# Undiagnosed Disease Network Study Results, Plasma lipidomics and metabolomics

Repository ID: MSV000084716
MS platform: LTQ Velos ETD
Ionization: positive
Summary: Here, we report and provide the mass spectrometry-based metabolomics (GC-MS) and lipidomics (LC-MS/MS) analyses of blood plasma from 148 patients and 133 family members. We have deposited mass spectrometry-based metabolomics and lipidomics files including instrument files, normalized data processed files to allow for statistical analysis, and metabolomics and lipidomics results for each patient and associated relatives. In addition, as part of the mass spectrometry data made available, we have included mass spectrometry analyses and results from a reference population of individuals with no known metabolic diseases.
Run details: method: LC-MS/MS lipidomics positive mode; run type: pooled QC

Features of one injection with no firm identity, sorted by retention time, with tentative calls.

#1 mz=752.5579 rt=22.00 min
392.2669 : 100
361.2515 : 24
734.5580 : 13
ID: Tentative composition C43H79NO7P+.

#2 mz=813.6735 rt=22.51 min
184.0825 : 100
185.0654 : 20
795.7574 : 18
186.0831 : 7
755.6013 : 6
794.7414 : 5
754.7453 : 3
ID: Tentative composition C47H92N2O6P+. The selected precursor is its M+2 isotope peak.

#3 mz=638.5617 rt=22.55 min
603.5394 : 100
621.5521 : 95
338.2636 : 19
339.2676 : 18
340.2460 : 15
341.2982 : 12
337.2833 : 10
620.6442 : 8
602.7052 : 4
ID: Tentative composition C39H74NO5+. The selected precursor is its M+2 isotope peak.

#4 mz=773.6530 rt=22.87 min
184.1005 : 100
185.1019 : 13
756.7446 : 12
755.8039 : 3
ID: Likely formula C44H89N2O6P ([M+H]+, ion C44H90N2O6P+). This scan alone may not settle the call. Estimated probability 0.86.

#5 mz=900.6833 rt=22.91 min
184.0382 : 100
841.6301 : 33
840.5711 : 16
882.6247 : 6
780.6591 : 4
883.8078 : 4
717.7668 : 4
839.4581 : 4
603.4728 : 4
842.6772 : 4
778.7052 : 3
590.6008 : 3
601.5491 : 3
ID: Tentative composition C54H95NO7P+. This scan alone may not settle the call.

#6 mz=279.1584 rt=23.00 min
149.0233 : 100 C8H5O3+
ID: Likely formula C16H22O4 ([M+H]+, ion C16H23O4+). Estimated probability 0.77.
Possible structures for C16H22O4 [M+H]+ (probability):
- Dibutyl phthalate, CCCCOC(=O)c1ccccc1C(=O)OCCCC, p=0.27
- Diisobutyl phthalate, CC(C)COC(=O)c1ccccc1C(=O)OCC(C)C, p=0.07
- Octyl hydrogen phthalate, CCCCCCCCOC(=O)c1ccccc1C(=O)O, p=0.07
- something else, p=0.59

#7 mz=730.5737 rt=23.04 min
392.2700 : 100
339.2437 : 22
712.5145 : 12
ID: Composition C41H81NO7P+; not identified further. This scan alone may not settle the call. Estimated probability 0.92.

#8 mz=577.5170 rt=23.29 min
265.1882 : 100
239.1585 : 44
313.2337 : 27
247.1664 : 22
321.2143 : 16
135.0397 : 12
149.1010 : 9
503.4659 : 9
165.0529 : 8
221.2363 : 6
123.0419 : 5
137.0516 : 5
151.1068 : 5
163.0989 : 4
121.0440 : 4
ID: Composition C37H69O4+; not identified further. This scan alone may not settle the call. Much of the strong signal is not assigned to this ion.

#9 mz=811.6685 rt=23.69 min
752.5931 : 100 C42H84NNaO6P+
628.5997 : 60 C40H79NNaO2+
184.0734 : 35
811.6668 : 25 C45H93N2NaO6P+ (precursor)
146.9819 : 12 C2H5NaO4P+
751.5803 : 9
627.5895 : 8
ID: Probably SM 40:0;O2, C45H93N2O6P, as [M+Na]+. Estimated probability 0.77.

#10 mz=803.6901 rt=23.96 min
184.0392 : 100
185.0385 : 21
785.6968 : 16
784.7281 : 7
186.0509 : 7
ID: Tentative composition C46H94N2O6P+. The selected precursor is its M+2 isotope peak.

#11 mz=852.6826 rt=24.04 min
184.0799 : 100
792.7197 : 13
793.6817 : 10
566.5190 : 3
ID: Tentative composition C50H95NO7P+. This scan alone may not settle the call.

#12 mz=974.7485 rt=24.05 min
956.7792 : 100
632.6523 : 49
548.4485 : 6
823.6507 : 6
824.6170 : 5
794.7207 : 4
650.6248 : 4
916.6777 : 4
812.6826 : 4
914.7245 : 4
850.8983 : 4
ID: Tentative composition C54H104NO13+. This scan alone may not settle the call. Much of the strong signal is not assigned to this ion.

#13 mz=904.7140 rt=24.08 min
184.0500 : 100
844.6687 : 56 C52H93O6P+•
845.7014 : 19 C52H96NO5P+•
904.7113 : 13 C54H99NO7P+ (precursor)
843.7911 : 12
618.6016 : 5
721.7347 : 5
592.5428 : 3
ID: A weak lead: PC O-46:6, C54H98NO7P, [M+H]+. This scan alone may not settle the call. Estimated probability 0.65.

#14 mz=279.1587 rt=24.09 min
149.0233 : 100 C8H5O3+
ID: Likely formula C16H22O4 ([M+H]+, ion C16H23O4+). This scan alone may not settle the call. Estimated probability 0.85.
Possible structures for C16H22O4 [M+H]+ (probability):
- Dibutyl phthalate, CCCCOC(=O)c1ccccc1C(=O)OCCCC, p=0.27
- Diisobutyl phthalate, CC(C)COC(=O)c1ccccc1C(=O)OCC(C)C, p=0.08
- Octyl hydrogen phthalate, CCCCCCCCOC(=O)c1ccccc1C(=O)O, p=0.06
- something else, p=0.59

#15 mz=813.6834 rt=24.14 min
184.0753 : 100 C12H10NO+
795.7421 : 21
632.7256 : 16
631.7129 : 7 C45H91+
753.6371 : 7
650.7282 : 6
633.7414 : 4
ID: Likely formula C47H93N2O6P ([M+H]+, ion C47H94N2O6P+). Likely class: Sphingolipids. Estimated probability 0.80.

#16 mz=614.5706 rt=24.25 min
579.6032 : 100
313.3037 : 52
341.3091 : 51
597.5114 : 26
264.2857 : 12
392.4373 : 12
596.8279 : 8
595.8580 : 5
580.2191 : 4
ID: Tentative composition C37H76NO5+. Much of the strong signal is not assigned to this ion.

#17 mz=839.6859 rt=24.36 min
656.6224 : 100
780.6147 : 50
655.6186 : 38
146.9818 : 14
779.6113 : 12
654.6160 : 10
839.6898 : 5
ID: Tentative composition C47H95N2NaO6P+. The selected precursor is its M+2 isotope peak. Estimated probability 0.66.

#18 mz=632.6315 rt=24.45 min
614.6218 : 100 C42H80NO+
264.2500 : 56
613.6397 : 44
265.2401 : 23
602.6163 : 11
266.2626 : 9
601.6218 : 7
282.2428 : 6 C17H32NO2+
ID: Probably Cer 42:1;O2, C42H83NO3, as [M+H-H2O]+. This scan alone may not settle the call. Estimated probability 0.77.

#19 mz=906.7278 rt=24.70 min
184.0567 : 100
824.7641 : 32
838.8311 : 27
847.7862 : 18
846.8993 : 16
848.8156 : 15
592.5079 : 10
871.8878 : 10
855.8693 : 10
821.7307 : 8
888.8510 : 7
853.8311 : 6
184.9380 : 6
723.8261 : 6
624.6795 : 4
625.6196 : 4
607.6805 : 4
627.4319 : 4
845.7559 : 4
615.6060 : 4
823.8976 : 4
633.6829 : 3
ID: Tentative composition C54H101NO7P+. This scan alone may not settle the call.

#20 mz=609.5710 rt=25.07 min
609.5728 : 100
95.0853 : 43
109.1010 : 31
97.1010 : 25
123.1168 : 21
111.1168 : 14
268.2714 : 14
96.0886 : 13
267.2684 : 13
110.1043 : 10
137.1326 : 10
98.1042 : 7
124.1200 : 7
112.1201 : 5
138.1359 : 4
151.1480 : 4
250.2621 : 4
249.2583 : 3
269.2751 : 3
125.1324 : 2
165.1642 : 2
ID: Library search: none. Formula candidates: C41H73N2O+, score 0.42. Low-mass fragments fit 151.1480 C11H19+, 137.1326 C10H17+, 125.1324 C9H17+, 123.1168 C9H15+, 111.1168 C8H15+, 109.1010 C8H13+, 97.1010 C7H13+, 95.0853 C7H11+.

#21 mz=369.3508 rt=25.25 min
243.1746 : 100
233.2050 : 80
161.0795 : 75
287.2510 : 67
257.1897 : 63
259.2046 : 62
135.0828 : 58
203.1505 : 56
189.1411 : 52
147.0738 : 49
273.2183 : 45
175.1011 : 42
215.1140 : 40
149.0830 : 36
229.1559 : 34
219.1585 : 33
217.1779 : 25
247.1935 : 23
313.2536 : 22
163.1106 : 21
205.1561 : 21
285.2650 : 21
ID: Tentative composition C27H45+. This scan alone may not settle the call. Much of the strong signal is not assigned to this ion.

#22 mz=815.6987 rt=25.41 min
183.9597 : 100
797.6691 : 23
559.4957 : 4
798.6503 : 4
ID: Tentative composition C47H96N2O6P+. Much of the strong signal is not assigned to this ion.
